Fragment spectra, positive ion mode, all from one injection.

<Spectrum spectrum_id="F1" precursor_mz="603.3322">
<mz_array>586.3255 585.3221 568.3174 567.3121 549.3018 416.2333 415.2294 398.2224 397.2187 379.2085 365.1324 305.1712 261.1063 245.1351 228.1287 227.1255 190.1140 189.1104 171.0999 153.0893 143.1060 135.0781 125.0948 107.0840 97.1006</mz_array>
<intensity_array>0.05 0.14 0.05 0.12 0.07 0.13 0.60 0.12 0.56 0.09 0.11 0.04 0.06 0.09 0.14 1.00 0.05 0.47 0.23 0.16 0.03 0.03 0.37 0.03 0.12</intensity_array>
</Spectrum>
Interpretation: The ion is C30H51O12+. Another ion of the same compound would help confirm this. Estimated probability 0.91. Eluted at 5.8 min.
Annotated peaks: 97.1006 = C7H13+; 125.0948 = C8H13O+; 171.0999 = C9H15O3+; 189.1104 = C9H17O4+; 245.1351 = C19H17+; 379.2085 = C21H31O6+; 397.2187 = C21H33O7+; 415.2294 = C21H35O8+; 549.3018 = C30H45O9+; 567.3121 = C30H47O10+; 585.3221 = C30H49O11+

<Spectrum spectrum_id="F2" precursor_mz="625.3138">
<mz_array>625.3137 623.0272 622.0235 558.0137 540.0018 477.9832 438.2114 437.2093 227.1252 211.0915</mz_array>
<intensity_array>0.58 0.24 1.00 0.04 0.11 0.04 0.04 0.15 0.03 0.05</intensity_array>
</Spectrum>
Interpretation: Ion formula probably C30H50NaO12+. This scan alone may not settle the call. Some main peaks are unassigned, so the spectrum may be mixed. Eluted at 5.8 min.

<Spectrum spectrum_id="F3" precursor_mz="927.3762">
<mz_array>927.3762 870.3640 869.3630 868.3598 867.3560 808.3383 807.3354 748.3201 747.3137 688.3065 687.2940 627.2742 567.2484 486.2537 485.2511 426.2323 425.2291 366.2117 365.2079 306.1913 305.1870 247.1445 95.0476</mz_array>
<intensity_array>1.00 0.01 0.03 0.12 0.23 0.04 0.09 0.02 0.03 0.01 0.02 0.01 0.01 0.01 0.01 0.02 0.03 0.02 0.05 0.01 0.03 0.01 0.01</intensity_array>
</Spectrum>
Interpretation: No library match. No formula scored well. Mass differences fit C2H4O2 to 867.3560, C6H12O6 to 747.3137. Eluted at 5.9 min.

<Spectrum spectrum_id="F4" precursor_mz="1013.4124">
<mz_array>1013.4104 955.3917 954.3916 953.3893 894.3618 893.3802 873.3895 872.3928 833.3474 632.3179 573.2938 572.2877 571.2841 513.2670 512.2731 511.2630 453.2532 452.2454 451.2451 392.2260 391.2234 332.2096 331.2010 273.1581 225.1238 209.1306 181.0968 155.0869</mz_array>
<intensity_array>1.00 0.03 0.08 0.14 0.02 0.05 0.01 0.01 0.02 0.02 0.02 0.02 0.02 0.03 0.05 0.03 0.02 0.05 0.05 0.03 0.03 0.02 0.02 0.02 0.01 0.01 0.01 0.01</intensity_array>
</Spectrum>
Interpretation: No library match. No formula scored well. Mass differences fit C2H4O2 to 953.3893, C6H12O6 to 833.3474. Eluted at 6.0 min.

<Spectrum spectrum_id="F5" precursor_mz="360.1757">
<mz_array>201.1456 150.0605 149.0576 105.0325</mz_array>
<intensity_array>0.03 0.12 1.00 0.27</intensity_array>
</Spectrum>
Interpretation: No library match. Ranked ion formulas (unconfirmed): C19H26N3O2S+ (score 0.09, explains 91%). Eluted at 6.0 min.

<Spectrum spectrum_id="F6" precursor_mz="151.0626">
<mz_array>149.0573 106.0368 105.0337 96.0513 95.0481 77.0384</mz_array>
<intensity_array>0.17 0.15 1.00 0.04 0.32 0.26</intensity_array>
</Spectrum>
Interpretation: Likely formula C6H6N4O ([M+H]+, ion C6H7N4O+). This scan alone may not settle the call. Estimated probability 0.82. Eluted at 6.0 min.

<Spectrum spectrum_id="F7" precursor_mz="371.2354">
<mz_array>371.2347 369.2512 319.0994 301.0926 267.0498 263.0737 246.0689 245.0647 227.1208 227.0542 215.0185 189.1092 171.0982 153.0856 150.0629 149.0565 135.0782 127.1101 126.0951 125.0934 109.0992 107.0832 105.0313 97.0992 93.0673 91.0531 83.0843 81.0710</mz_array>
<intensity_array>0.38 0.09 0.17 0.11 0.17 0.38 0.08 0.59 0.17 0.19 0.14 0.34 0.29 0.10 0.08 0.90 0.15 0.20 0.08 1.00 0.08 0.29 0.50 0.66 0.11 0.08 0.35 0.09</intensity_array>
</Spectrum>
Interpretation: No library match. No formula scored well. Small ions: 83.0843 C6H11+, 81.0710 C6H9+. Eluted at 6.2 min.

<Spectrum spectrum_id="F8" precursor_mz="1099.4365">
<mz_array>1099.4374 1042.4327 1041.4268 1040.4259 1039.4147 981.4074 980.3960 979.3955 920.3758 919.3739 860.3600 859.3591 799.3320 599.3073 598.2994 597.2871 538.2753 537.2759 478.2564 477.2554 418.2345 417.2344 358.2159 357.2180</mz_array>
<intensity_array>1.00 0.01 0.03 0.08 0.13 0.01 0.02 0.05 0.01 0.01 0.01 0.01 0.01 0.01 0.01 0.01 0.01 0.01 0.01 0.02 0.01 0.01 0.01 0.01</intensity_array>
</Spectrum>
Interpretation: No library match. No formula scored well. Mass differences fit C2H4O2 to 1039.4147, C6H12O6 to 919.3739. Eluted at 6.2 min.

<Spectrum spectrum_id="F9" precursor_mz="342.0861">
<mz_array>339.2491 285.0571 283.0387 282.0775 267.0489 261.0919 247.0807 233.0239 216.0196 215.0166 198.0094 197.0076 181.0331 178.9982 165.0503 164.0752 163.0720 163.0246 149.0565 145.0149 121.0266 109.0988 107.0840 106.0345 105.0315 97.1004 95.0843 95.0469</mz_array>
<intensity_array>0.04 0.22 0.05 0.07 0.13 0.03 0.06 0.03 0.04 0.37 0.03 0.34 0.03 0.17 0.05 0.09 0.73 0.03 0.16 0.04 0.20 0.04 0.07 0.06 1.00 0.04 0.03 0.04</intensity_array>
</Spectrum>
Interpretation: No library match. No formula scored well. Eluted at 6.2 min.

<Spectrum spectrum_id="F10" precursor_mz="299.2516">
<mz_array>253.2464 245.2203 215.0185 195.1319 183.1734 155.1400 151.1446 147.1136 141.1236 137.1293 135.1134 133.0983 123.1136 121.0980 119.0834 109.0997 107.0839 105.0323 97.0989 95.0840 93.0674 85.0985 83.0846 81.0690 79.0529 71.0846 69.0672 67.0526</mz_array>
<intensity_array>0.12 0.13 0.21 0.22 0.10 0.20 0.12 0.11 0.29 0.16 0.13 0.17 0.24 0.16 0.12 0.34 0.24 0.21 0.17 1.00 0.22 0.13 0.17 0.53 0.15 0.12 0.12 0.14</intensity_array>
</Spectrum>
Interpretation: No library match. Ranked ion formulas (unconfirmed): C17H35N2S+ (score 0.18, explains 45%); C20H31N2+ (score 0.11, explains 41%). Mass differences fit CH2O2 to 253.2464, 3 H2O to 245.2203. Small ions: 83.0846 C6H11+, 71.0846 C5H11+. Eluted at 6.2 min.

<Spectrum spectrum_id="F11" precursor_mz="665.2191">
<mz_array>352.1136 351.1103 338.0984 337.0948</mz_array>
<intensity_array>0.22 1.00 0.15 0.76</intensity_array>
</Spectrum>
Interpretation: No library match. Ranked ion formulas (unconfirmed): C42H33O8+ (score 0.14, explains 93%). Eluted at 6.4 min.

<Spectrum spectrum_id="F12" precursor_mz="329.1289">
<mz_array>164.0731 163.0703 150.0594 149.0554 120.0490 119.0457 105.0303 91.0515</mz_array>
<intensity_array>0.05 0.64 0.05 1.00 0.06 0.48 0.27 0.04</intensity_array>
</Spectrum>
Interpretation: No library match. Ranked ion formulas (unconfirmed): C13H21N4O4S+ (score 0.10, explains 100%). Eluted at 6.4 min.

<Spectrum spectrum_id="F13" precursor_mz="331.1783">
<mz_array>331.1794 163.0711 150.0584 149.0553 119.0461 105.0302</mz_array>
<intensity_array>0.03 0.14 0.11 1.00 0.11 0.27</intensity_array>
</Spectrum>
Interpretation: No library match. Ranked ion formulas (unconfirmed): C15H28N2O4P+ (score 0.24, explains 82%). Eluted at 6.4 min.

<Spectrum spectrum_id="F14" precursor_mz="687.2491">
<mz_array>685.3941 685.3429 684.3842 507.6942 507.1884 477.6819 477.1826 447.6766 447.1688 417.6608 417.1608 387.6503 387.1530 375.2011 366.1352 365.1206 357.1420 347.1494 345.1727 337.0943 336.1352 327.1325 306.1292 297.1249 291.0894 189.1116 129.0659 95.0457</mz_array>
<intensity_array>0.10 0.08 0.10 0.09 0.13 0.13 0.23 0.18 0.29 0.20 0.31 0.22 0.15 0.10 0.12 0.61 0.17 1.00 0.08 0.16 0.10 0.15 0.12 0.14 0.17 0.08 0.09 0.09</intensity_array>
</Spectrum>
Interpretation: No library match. Ranked ion formulas (unconfirmed): C31H43O17+ (score 0.24, explains 78%). Mass differences fit C6H12O6 to 507.1884. Eluted at 6.5 min.

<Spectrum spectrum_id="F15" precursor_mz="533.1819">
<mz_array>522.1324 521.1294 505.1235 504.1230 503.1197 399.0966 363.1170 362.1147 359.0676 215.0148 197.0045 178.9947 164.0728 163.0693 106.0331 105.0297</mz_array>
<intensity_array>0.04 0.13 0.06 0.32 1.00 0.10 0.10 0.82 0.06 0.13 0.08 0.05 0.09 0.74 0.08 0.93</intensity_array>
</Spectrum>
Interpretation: Ion formula probably C30H29O9+. Another ion of the same compound would help confirm this. Some main peaks are unassigned, so the spectrum may be mixed. Eluted at 6.6 min.

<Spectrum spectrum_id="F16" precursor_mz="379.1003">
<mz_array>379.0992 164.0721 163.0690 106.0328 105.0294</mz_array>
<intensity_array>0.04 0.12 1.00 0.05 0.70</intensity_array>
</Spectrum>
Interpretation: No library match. Ranked ion formulas (unconfirmed): C18H18F2N2O3P+ (score 0.16, explains 100%). Eluted at 6.7 min.

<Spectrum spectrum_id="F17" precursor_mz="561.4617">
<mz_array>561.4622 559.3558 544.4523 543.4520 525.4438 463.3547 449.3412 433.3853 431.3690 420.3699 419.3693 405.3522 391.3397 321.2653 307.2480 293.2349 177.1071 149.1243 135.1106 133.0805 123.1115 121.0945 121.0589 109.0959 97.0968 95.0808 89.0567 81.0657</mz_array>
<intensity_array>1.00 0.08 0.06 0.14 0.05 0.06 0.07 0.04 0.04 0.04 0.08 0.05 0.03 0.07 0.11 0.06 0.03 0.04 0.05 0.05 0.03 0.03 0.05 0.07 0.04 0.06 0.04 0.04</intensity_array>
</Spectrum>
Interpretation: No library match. No formula scored well. Mass differences fit H2O to 543.4520, 2 H2O to 525.4438. Eluted at 6.9 min.

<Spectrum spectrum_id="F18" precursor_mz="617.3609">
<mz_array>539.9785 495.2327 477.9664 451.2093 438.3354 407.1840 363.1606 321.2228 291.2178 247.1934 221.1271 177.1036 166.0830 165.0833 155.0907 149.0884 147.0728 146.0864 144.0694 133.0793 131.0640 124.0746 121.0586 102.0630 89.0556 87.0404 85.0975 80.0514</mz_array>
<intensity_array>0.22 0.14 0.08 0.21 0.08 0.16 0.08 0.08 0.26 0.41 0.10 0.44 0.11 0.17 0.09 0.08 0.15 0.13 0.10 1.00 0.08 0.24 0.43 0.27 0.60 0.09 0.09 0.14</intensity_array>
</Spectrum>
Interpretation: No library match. No formula scored well. Small ions: 80.0514 C5H6N+. Eluted at 6.9 min.

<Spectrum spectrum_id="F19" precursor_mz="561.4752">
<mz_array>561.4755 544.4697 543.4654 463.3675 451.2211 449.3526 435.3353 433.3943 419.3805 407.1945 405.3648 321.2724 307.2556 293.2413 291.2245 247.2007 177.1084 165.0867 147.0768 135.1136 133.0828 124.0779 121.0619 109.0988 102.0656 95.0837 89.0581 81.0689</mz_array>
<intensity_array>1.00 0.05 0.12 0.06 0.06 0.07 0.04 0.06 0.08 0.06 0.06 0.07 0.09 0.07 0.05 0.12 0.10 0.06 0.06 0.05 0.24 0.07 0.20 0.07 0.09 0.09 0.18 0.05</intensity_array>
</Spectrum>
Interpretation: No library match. No formula scored well. Mass differences fit H2O to 543.4654. Small ions: 89.0581 C4H9O2+. Eluted at 6.9 min.

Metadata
Species: Homo sapiens
Instrument: maXis
Preparation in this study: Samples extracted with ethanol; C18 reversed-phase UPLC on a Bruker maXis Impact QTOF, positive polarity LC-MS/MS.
Run details: clinical group: healthy late preterm infant; material: feces; method: C18 RP-UPLC maXis Impact positive mode
